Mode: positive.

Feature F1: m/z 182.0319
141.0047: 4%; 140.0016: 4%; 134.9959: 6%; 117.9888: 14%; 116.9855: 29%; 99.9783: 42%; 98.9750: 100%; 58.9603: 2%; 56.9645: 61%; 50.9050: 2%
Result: Likely inorganic or metal-containing ion. Confidence 0.80. RT = 10.5 min Energy setting: 35.

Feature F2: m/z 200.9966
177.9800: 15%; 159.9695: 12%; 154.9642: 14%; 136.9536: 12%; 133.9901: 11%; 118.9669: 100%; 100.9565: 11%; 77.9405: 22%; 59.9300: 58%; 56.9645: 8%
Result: Likely inorganic or metal-containing ion. Confidence 0.80. RT = 10.5 min Energy setting: 35.

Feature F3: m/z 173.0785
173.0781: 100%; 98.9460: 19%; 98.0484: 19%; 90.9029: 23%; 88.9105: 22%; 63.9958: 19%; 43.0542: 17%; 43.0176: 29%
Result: Tentative composition C6H14NaO4+. A better scan would help confirm this. RT = 10.5 min Energy setting: 35.

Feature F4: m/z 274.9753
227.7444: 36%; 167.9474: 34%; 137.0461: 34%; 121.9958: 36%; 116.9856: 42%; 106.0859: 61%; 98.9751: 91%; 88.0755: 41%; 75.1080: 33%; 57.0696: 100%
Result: Likely inorganic or metal-containing ion. A better scan would help confirm this. Confidence 0.78. RT = 10.5 min Energy setting: 35.

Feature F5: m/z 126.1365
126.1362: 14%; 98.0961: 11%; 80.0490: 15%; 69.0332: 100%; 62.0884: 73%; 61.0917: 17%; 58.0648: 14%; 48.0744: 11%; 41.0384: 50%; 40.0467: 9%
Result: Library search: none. No confident formula. RT = 10.5 min Energy setting: 35.

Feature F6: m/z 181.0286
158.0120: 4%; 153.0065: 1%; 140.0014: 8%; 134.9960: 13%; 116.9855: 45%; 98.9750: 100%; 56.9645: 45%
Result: Likely inorganic or metal-containing ion. Confidence 0.80. RT = 10.5 min Energy setting: 35.

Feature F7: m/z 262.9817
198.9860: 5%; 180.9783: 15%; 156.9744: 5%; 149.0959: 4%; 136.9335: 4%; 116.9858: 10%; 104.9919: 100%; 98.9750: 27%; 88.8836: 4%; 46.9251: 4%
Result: Likely inorganic or metal-containing ion. A better scan would help confirm this. Confidence 0.78. RT = 10.5 min Energy setting: 35.

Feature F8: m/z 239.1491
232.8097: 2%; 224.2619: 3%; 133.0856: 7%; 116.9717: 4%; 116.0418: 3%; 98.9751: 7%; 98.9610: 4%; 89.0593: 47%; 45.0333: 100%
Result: Likely pentaethylene glycol, OCCOCCOCCOCCOCCO or a close isomer (C10H22O6, [M+H]+). Class: Organooxygen compounds. Confidence 0.80. RT = 10.5 min Energy setting: 35.
Possible structures for C10H22O6 [M+H]+ (probability): 49% pentaethylene glycol, OCCOCCOCCOCCOCCO; 51% not listed
Fragment ions: 45.0333 C2H5O+; 89.0593 C4H9O2+; 133.0856 C6H13O3+

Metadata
Organism: Homo sapiens
Mass spectrometer: Thermo Orbitrap Fusion Lumos Tribrid
Treatment: CD19 CAR T cell therapy
Clinical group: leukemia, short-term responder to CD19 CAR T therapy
Material: bone marrow serum
Time: day 28 after CAR T infusion
Method: HILIC positive
Sample: outcome: Short term responders
Data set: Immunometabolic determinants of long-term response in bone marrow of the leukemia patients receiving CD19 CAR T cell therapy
